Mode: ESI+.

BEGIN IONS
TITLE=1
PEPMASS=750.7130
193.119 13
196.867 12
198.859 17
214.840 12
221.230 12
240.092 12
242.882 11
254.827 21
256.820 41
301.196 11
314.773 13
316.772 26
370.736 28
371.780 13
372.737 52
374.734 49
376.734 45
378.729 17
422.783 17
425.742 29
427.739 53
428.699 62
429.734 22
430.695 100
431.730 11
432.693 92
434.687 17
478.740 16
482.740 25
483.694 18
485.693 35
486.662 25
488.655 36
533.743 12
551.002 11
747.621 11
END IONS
Best ion formula, uncertain: C51H92NO2+. Much of the strong signal is not assigned to this ion. RT 617 s.

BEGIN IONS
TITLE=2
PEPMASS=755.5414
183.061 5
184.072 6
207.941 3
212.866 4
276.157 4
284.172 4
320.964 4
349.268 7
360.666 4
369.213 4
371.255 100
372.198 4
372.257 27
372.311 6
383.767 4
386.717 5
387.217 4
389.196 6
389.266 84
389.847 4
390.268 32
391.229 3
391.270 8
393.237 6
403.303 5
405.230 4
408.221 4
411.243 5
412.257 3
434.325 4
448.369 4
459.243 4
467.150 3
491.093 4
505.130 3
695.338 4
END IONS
Best ion formula, uncertain: C44H76NaO8+. Estimated probability 0.51. RT 417 s.
Peak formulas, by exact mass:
m/z 183.061 C7H12NaO4+
m/z 371.255 C22H36NaO3+
m/z 393.237 C24H34NaO3+
m/z 403.303 C22H43O6+

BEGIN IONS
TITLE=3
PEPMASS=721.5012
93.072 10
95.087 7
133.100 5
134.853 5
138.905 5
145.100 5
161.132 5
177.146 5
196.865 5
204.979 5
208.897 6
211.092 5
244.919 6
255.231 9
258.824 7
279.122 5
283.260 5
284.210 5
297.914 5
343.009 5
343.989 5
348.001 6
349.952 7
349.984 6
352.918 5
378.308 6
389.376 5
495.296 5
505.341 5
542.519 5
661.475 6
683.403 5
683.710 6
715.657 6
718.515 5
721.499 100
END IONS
Best ion formula, uncertain: C38H74O10P+. RT 540 s.

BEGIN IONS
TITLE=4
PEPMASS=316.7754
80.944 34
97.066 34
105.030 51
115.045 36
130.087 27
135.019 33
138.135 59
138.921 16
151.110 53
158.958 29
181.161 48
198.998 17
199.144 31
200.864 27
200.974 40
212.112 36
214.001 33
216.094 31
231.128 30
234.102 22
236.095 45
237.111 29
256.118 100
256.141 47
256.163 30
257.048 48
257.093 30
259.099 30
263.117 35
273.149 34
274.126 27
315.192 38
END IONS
Small ions: 97.066 C6H9O+. No formula scored well. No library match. RT 670 s.

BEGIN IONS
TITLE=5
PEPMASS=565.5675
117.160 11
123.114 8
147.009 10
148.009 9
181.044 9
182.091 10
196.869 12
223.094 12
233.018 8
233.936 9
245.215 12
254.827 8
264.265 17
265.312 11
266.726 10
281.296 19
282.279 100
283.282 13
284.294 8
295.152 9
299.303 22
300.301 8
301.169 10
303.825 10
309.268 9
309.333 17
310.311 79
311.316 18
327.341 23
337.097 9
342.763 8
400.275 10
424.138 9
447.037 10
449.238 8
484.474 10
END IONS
Best ion formula, uncertain: C36H73N2O2+. Estimated probability 0.57. RT 630 s.
Peak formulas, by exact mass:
m/z 281.296 C18H37N2+
m/z 282.279 C18H36NO+
m/z 284.294 C18H38NO+
m/z 299.303 C18H39N2O+
m/z 310.311 C20H40NO+
Possible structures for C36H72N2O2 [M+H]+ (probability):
N-[2-(hexadecanoylamino)ethyl]octadecanamide, CCCCCCCCCCCCCCCCCC(=O)NCCNC(=O)CCCCCCCCCCCCCCC 0.29
N-[4-(hexadecanoylamino)butyl]hexadecanamide, CCCCCCCCCCCCCCCC(=O)NCCCCNC(=O)CCCCCCCCCCCCCCC 0.06
none of these 0.65

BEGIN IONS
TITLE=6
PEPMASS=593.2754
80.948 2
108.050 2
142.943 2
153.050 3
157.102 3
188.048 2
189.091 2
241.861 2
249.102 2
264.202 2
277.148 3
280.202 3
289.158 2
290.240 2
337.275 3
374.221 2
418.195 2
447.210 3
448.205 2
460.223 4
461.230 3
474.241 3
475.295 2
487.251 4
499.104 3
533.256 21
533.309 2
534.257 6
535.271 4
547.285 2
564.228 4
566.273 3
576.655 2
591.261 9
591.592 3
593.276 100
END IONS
Best ion formula, uncertain: C35H37N4O5+. This scan alone may not settle the call. Estimated probability 0.77. RT 486 s.
Peak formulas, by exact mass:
m/z 153.050 C3H9N2O5+
m/z 157.102 C12H13+
m/z 189.091 C12H13O2+
m/z 249.102 C16H13N2O+
m/z 280.202 C15H26N3O2+
m/z 289.158 C21H21O+
m/z 374.221 C24H28N3O+
m/z 447.210 C30H27N2O2+ loss of C5H10N2O3
m/z 460.223 C27H30N3O4+ loss of C8H7NO
m/z 461.230 C29H33O5+ loss of C6H4N4
m/z 533.256 C33H33N4O3+ loss of C2H4O2
m/z 535.271 C33H35N4O3+ loss of C2H2O2
m/z 593.276 precursor

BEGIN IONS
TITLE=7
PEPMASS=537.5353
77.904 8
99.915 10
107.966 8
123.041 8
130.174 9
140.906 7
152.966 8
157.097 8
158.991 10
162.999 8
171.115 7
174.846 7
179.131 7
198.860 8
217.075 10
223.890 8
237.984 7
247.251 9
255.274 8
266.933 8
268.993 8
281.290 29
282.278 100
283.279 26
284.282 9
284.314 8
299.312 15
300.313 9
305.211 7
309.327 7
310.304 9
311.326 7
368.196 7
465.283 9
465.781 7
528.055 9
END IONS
Best ion formula, uncertain: C34H69N2O2+. Estimated probability 0.57. RT 730 s.
Peak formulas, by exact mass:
m/z 157.097 C7H13N2O2+
m/z 171.115 C13H15+
m/z 282.278 C18H36NO+
m/z 309.327 C20H41N2+
Possible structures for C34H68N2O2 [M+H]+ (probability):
N-[2-(hexadecanoylamino)ethyl]hexadecanamide, CCCCCCCCCCCCCCCC(=O)NCCNC(=O)CCCCCCCCCCCCCCC 0.20
2-hexyl-N-[2-(2-hexyldecanoylamino)ethyl]decanamide, CCCCCCCCC(CCCCCC)C(=O)NCCNC(=O)C(CCCCCC)CCCCCCCC 0.03
none of these 0.77

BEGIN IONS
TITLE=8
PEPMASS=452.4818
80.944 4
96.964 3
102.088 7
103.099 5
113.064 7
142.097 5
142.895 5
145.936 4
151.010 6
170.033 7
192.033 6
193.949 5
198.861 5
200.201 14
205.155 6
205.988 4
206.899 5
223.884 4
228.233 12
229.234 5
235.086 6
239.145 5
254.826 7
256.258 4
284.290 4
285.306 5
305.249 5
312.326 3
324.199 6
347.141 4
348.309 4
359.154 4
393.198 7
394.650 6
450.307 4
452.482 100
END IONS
Best ion formula, uncertain: C30H62NO+. RT 716 s.

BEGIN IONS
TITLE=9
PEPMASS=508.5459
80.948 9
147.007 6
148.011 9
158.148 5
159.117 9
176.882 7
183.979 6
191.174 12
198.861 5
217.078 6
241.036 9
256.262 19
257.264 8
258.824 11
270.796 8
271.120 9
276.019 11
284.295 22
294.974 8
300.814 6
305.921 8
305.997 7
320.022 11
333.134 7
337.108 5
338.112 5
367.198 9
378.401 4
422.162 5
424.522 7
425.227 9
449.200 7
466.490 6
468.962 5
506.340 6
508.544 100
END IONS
Best ion formula, uncertain: C34H70NO+. This scan alone may not settle the call. RT 756 s.

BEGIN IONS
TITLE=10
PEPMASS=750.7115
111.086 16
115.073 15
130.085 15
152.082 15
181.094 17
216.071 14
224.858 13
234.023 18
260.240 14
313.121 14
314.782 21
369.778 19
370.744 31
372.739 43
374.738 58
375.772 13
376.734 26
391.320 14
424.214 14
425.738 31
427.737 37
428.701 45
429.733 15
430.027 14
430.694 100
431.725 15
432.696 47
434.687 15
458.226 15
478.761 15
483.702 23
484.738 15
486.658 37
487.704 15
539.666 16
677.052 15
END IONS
Best ion formula, uncertain: C51H92NO2+. Much of the strong signal is not assigned to this ion. RT 605 s.

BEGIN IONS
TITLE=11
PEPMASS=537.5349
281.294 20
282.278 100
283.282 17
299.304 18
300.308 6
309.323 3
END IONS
Best ion formula, uncertain: C34H69N2O2+. This scan alone may not settle the call. Estimated probability 0.80. RT 736 s.
Peak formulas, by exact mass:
m/z 281.294 C18H37N2+
m/z 282.278 C18H36NO+
m/z 299.304 C18H39N2O+
Possible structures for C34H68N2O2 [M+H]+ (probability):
N-[2-(hexadecanoylamino)ethyl]hexadecanamide, CCCCCCCCCCCCCCCC(=O)NCCNC(=O)CCCCCCCCCCCCCCC 0.15
2-hexyl-N-[2-(2-hexyldecanoylamino)ethyl]decanamide, CCCCCCCCC(CCCCCC)C(=O)NCCNC(=O)C(CCCCCC)CCCCCCCC 0.03
none of these 0.82

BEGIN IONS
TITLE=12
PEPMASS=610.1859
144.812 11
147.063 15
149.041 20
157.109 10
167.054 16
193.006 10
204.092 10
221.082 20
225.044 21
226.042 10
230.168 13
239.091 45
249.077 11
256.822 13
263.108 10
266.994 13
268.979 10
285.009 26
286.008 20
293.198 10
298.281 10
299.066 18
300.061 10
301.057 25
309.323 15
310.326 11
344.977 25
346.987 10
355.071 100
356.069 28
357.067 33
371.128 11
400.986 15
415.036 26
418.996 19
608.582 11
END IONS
Likely siloxane background ion. This scan alone may not settle the call. Estimated probability 0.93. RT 656 s.

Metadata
Species: Porites
Instrument: maXis
Study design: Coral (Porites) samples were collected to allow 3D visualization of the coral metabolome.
Material: coral tissue
Data set: 3D Coral Metabolomics
MassIVE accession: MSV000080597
